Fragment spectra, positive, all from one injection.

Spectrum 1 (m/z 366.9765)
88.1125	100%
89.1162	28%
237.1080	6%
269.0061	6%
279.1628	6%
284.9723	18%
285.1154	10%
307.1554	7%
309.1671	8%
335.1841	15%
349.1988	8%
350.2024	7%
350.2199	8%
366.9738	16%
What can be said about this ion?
Reads as inorganic or metal-containing ion. A better scan would help confirm this. tR 0.4 min.

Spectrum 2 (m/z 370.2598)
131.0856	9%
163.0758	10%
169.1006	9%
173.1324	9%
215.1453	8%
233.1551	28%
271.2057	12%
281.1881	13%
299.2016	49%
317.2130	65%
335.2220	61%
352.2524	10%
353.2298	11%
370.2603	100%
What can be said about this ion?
C20H36NO5+; most likely C20H32O5 as [M+NH4]+. No structure assigned. tR 0.4 min.
Chance of each structure for C20H32O5 [M+NH4]+: Prostaglandin E2, CCCCCC(O)C=CC1C(O)CC(=O)C1CC=CCCCC(=O)O 0.30 | PGI2, CCCCCC(O)C=CC1C(O)CC2OC(=CCCCC(=O)O)CC21 0.12 | CCCCCC=CCC1C(=O)CC(O)C1C=CC(O)CCCC(=O)O 0.05 | CCCCCC1C(O)CC(=O)C1C=CC(O)CC=CCCCC(=O)O 0.05 | Thromboxane A2, CCCCCC(O)C=CC1OC2CC(O2)C1CC=CCCCC(=O)O 0.04 | none of these 0.44

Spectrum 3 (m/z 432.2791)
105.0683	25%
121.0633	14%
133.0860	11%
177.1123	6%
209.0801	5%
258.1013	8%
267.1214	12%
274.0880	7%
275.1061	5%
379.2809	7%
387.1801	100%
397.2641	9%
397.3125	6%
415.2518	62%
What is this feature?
Ion formula probably C18H42NO10+. A better scan would help confirm this. tR 0.5 min.

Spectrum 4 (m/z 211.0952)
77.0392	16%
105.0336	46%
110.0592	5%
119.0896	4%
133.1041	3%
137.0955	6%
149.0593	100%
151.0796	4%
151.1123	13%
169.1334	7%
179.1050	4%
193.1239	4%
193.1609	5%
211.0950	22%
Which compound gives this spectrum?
Ion formula probably C9H16NaO4+. The call may need more than this one scan. tR 0.5 min.

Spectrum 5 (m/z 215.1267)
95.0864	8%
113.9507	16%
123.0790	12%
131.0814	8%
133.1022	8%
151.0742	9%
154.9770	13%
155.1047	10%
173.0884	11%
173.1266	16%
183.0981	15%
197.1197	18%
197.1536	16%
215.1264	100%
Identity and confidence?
Ion formula probably C11H19O4+. A better scan would help confirm this. tR 0.5 min.

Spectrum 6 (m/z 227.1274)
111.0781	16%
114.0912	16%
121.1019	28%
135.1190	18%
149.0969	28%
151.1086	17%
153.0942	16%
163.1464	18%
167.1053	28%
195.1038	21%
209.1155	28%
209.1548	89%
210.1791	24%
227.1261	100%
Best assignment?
Losses from the precursor: H2O to 209.1155, C2H4O2 to 167.1053. By mass alone: 121.1019 C9H13+. tR 0.5 min.

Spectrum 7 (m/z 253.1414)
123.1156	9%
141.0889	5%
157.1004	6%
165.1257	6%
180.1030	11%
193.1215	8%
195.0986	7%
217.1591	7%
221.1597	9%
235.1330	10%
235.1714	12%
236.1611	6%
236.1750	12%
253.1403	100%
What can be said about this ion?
Ion formula probably C12H22NaO4+. tR 0.5 min.

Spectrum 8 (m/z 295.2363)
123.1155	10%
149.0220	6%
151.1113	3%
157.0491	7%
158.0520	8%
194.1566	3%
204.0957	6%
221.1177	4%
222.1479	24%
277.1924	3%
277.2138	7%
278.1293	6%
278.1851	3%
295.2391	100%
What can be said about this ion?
Unknown. tR 0.5 min.

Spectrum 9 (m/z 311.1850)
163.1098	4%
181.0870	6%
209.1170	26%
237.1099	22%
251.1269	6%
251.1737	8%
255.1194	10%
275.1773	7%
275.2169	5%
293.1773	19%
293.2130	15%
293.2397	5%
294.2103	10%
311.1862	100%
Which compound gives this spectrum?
Ion formula probably C17H27O5+. tR 0.5 min.

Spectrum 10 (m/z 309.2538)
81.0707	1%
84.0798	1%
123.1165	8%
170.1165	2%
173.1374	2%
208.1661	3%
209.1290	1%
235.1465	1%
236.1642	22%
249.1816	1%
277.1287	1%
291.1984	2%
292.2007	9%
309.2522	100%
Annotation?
C18H33N2O2+; most likely C18H32N2O2 as [M+H]+. No structure assigned. A better scan would help confirm this. tR 0.5 min.

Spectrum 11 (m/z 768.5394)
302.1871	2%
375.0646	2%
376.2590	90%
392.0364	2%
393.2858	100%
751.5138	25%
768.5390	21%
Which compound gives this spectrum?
[2M+NH4]+ of C21H33N3O3; best candidate, uncertain: CC(C)(C)C(=O)Nc1cc(NC(=O)C(C)(C)C)cc(NC(=O)C(C)(C)C)c1. Another ion of the same compound would help confirm this. tR 0.5 min.

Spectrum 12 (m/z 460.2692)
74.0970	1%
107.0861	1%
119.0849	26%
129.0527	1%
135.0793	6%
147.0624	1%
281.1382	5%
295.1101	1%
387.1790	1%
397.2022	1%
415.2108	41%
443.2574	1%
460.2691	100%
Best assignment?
Ion formula probably C26H38NO6+. tR 0.6 min.

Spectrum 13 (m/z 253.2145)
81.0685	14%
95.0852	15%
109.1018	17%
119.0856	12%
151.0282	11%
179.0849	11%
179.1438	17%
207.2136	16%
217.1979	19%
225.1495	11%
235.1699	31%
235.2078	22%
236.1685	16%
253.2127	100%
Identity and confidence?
By mass alone: 95.0852 C7H11+. tR 0.7 min.

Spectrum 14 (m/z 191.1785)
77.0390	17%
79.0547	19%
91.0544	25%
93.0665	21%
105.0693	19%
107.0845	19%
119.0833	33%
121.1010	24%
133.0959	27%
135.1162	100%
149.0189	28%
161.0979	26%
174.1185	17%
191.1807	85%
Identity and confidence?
Ion formula C14H23+; adduct and structure open. A better scan would help confirm this. tR 0.8 min.

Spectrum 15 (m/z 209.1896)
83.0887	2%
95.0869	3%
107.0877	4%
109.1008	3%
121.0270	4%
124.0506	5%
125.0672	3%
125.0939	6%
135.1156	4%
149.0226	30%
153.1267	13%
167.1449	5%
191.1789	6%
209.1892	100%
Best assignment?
Ion formula C14H25O+; adduct and structure open. A better scan would help confirm this. tR 0.8 min.

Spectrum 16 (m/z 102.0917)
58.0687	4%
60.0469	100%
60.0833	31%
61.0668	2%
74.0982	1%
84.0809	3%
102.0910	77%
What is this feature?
Ion formula probably C5H12NO+. tR 0.9 min.

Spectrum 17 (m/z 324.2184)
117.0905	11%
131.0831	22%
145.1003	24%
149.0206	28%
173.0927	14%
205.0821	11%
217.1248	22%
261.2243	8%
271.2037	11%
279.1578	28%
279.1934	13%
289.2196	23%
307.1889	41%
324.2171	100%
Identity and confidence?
Ion formula probably C18H30NO4+. tR 0.9 min.

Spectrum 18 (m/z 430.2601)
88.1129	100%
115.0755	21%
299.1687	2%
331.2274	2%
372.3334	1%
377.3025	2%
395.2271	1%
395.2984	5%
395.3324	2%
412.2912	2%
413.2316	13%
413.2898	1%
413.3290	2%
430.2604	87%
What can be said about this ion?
Candidate ion formulas, none certain: C25H36NO5+ (score 0.77, explains 56%). Losses from the precursor: NH3 to 413.2316. By mass alone: 115.0755 C6H11O2+, 88.1129 C5H14N+. tR 0.9 min.

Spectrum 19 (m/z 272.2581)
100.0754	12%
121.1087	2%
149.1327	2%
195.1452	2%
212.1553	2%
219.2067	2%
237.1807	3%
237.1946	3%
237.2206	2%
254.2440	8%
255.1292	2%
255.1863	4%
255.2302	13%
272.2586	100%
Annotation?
Ion formula probably C16H34NO2+. tR 0.9 min.

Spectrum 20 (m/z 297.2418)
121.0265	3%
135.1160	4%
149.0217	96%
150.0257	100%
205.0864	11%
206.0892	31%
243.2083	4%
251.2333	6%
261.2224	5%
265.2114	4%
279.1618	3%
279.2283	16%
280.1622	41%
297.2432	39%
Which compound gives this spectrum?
Ion formula probably C18H33O3+. Another ion of the same compound would help confirm this. Some main peaks are unassigned, so the spectrum may be mixed. tR 0.9 min.

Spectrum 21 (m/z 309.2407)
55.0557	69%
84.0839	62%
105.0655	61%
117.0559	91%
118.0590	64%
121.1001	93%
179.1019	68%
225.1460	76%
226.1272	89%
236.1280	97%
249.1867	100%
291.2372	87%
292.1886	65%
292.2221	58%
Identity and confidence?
By mass alone: 105.0655 C3H9N2O2+. tR 0.9 min.

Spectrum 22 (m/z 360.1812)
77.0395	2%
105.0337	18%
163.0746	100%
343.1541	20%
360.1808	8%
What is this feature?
Tentatively Di(propylene glycol) dibenzoate, CC(COCC(C)OC(=O)c1ccccc1)OC(=O)c1ccccc1 or a related isomer (C20H22O5, [M+NH4]+). tR 1.0 min.
Chance of each structure for C20H22O5 [M+NH4]+: Di(propylene glycol) dibenzoate, CC(COCC(C)OC(=O)c1ccccc1)OC(=O)c1ccccc1 0.40 | 3-(3-benzoyloxypropoxy)propyl benzoate, O=C(OCCCOCCCOC(=O)c1ccccc1)c1ccccc1 0.08 | 2-(2-benzoyloxypropoxy)propyl benzoate, CC(COC(=O)c1ccccc1)OCC(C)OC(=O)c1ccccc1 0.04 | 2-(1-benzoyloxypropan-2-yloxy)propyl benzoate, CC(COC(=O)c1ccccc1)OC(C)COC(=O)c1ccccc1 0.03 | none of these 0.45

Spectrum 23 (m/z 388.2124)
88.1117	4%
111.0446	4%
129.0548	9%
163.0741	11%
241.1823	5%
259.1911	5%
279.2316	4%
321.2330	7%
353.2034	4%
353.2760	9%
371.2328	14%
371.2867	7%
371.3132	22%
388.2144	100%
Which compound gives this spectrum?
By mass alone: 129.0548 C6H9O3+, 111.0446 C6H7O2+, 88.1117 C5H14N+. tR 1.0 min.

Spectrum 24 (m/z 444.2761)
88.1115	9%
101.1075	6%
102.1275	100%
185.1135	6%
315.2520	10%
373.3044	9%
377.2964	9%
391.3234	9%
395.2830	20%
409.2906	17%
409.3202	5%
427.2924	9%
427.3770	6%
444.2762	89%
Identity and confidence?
By mass alone: 102.1275 C6H16N+, 101.1075 C5H13N2+, 88.1115 C5H14N+. tR 1.0 min.

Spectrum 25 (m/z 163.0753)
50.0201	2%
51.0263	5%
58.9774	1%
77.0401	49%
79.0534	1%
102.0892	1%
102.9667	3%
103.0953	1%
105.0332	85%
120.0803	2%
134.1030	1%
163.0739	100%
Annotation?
Ion formula probably C10H11O2+. A better scan would help confirm this. tR 1.0 min.
Chance of each structure for C10H10O2 [M+H]+: Benzoylacetone, CC(=O)CC(=O)c1ccccc1 0.26 | none of these 0.74

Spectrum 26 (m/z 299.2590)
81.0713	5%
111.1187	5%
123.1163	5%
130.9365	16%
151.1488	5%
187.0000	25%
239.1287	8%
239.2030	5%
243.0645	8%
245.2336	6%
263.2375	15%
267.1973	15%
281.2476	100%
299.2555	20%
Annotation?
C18H35O3+; most likely C18H34O3 as [M+H]+. No structure assigned. A better scan would help confirm this. tR 1.0 min.
Chance of each structure for C18H34O3 [M+H]+: FA 18:1+1O, CCCCCCCCC1OC1CCCCCCCC(=O)O 0.25 | 4-Oxooctadecanoic acid, CCCCCCCCCCCCCCC(=O)CCC(=O)O 0.05 | 12-Oxooctadecanoic acid, CCCCCCC(=O)CCCCCCCCCCC(=O)O 0.03 | 10-Oxooctadecanoic acid, CCCCCCCCC(=O)CCCCCCCCC(=O)O 0.03 | none of these 0.64

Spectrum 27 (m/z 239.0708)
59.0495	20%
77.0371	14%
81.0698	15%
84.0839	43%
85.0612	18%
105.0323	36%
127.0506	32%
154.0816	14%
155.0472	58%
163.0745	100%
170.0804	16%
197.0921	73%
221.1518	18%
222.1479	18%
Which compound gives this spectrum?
Ion formula probably C15H11O3+. The call may need more than this one scan. tR 1.0 min.

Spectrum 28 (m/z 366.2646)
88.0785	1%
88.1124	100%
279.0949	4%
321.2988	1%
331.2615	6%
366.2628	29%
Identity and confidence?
Ion formula probably C21H36NO4+. tR 1.0 min.
Chance of each structure for C21H35NO4 [M+H]+: CCCCCCCCCCCCNC(Cc1ccc(O)c(O)c1)C(=O)O 0.05 | none of these 0.95

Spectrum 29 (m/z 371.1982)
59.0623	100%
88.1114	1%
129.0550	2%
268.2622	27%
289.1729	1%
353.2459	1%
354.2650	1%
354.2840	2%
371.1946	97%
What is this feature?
Ion formula probably C21H27N2O4+. Another ion of the same compound would help confirm this. Some main peaks are unassigned, so the spectrum may be mixed. tR 1.0 min.

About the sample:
Sample origin: Mus musculus
Material: macrophages
Genotype: wild type
Method: QTOF positive mode
Dataset: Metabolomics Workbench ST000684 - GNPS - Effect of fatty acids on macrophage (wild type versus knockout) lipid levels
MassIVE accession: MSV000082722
